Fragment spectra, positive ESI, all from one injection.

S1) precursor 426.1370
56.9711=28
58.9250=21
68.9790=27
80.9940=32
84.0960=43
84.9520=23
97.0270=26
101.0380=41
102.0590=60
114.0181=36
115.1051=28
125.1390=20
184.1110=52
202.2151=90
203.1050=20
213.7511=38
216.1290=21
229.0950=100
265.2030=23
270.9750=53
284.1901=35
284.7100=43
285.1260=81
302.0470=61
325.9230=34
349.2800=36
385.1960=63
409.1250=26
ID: No confident formula. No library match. Eluted at 569 s.

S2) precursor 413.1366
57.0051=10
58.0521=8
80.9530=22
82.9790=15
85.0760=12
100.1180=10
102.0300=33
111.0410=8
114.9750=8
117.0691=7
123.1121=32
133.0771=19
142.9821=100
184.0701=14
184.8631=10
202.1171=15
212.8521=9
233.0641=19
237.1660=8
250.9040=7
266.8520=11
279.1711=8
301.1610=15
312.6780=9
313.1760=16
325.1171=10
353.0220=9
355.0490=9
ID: No confident formula. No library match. Eluted at 569 s.

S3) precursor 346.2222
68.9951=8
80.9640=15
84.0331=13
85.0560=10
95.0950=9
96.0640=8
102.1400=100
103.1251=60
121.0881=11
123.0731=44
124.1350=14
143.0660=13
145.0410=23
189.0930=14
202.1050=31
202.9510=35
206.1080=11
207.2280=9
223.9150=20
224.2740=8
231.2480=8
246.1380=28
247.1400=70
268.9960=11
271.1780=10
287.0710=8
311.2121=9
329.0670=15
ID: No confident formula. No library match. Eluted at 571 s.

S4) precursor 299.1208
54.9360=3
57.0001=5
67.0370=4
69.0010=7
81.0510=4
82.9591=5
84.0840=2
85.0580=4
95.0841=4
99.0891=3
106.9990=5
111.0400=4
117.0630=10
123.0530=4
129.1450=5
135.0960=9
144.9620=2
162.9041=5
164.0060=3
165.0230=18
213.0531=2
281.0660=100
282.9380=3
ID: Best ion formula, uncertain: C17H19N2OS+. This scan alone may not settle the call. Some main peaks are unassigned, so the spectrum may be mixed. Eluted at 573 s.

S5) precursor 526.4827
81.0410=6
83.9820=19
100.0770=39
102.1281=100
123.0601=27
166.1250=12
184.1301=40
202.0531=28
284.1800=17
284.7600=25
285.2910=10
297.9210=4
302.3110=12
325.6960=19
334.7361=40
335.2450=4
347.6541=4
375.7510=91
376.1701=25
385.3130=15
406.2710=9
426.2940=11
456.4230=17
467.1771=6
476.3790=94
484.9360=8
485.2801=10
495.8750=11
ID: Best ion formula, uncertain: C32H64NO4+. Eluted at 574 s.

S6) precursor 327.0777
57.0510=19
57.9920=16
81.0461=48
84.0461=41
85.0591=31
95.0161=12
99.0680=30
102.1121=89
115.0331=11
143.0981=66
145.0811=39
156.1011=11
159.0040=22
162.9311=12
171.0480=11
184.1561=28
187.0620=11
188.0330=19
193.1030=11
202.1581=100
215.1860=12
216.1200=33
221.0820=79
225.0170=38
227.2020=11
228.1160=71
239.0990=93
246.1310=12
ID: No confident formula. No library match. Eluted at 575 s.

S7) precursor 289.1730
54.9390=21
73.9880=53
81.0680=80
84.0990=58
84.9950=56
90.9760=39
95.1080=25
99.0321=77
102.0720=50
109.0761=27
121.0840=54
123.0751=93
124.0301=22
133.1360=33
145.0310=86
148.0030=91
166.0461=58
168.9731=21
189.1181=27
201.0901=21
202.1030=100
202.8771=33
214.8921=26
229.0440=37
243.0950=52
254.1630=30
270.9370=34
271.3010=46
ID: No confident formula. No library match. Eluted at 576 s.

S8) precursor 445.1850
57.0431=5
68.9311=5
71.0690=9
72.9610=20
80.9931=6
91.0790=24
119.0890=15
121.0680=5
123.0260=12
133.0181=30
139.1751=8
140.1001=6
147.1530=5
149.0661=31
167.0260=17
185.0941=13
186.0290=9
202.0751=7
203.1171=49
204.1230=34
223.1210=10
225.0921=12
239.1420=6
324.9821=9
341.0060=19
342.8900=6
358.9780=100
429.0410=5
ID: Likely siloxane background ion. This scan alone may not settle the call. Eluted at 576 s.

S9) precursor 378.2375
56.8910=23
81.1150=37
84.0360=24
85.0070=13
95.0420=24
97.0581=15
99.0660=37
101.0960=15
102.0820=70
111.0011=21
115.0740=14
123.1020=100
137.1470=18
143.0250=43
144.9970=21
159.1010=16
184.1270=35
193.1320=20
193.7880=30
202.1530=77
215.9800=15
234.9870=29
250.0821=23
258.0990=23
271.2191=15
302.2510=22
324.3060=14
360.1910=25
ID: No confident formula. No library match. Eluted at 577 s.

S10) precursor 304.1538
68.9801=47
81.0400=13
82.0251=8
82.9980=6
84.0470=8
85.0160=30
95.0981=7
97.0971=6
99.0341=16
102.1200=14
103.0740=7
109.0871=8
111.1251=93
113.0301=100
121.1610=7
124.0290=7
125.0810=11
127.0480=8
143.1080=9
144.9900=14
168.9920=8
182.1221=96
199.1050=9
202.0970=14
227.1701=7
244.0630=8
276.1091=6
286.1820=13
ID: The ion is C17H22NO4+. This scan alone may not settle the call. Some main peaks are unassigned, so the spectrum may be mixed. Eluted at 577 s.

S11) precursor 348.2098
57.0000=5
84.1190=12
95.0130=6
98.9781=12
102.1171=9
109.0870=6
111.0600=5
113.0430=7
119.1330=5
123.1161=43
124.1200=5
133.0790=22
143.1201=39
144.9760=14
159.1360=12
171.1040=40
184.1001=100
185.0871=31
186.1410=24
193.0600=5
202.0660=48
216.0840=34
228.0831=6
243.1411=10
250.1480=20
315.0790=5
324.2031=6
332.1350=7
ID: No confident formula. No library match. Eluted at 577 s.

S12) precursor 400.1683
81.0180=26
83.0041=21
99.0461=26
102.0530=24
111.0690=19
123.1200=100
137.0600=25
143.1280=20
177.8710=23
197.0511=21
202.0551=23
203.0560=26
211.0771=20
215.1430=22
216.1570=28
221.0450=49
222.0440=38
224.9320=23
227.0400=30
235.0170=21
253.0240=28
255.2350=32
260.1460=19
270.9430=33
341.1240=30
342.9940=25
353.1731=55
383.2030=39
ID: Best ion formula, uncertain: C21H26N3O3S+. The call may need more than this one scan. Some main peaks are unassigned, so the spectrum may be mixed. Eluted at 578 s.

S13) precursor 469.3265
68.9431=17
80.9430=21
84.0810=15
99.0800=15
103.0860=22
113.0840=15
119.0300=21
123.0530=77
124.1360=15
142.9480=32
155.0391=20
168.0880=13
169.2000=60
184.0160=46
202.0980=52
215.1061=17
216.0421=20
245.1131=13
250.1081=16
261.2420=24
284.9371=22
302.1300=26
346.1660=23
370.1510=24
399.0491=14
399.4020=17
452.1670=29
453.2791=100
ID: No confident formula. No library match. Eluted at 578 s.

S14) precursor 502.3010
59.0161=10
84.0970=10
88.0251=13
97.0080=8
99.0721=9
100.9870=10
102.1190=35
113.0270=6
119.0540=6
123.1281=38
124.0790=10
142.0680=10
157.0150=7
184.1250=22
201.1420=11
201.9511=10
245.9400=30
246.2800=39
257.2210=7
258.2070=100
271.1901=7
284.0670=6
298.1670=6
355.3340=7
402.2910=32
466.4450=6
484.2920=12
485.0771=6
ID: Best ion formula, uncertain: C25H44NO9+. Eluted at 578 s.

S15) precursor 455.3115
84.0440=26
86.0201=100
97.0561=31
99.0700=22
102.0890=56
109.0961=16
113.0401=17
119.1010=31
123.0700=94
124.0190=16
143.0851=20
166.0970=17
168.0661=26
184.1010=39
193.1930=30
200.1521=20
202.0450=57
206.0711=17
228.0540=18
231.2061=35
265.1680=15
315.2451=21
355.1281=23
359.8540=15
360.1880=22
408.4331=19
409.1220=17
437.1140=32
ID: No confident formula. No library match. Eluted at 579 s.

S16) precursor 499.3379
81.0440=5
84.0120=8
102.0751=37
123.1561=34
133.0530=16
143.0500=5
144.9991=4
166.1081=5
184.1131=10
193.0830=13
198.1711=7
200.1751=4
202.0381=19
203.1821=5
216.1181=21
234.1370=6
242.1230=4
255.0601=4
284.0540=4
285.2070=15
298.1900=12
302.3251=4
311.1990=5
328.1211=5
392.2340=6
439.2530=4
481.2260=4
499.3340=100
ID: No confident formula. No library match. Eluted at 579 s.

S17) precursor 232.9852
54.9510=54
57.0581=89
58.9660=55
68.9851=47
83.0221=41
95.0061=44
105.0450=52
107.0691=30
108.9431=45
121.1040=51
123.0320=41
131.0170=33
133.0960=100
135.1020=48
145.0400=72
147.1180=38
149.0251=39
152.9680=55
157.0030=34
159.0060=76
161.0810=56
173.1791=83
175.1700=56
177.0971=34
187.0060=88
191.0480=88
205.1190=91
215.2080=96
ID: No confident formula. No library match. Eluted at 580 s.

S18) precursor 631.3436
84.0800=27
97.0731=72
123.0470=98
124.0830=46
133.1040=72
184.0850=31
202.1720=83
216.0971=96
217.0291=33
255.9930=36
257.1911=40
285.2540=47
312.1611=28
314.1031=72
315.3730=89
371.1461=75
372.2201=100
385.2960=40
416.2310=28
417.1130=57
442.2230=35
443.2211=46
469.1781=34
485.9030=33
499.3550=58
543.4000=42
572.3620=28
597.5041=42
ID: No confident formula. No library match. Eluted at 580 s.

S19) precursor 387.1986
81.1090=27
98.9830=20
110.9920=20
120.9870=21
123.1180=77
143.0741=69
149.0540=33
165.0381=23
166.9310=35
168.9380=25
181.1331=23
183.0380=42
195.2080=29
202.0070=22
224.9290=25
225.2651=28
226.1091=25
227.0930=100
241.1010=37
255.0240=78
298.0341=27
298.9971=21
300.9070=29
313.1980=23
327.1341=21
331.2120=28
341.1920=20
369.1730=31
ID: Losses from the precursor: CH2O2 to 341.1920, C2H2O3 to 313.1980. No confident formula. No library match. Eluted at 581 s.

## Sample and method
Sample origin: Homo sapiens
Mass spectrometer: Orbitrap Eclipse
Sample: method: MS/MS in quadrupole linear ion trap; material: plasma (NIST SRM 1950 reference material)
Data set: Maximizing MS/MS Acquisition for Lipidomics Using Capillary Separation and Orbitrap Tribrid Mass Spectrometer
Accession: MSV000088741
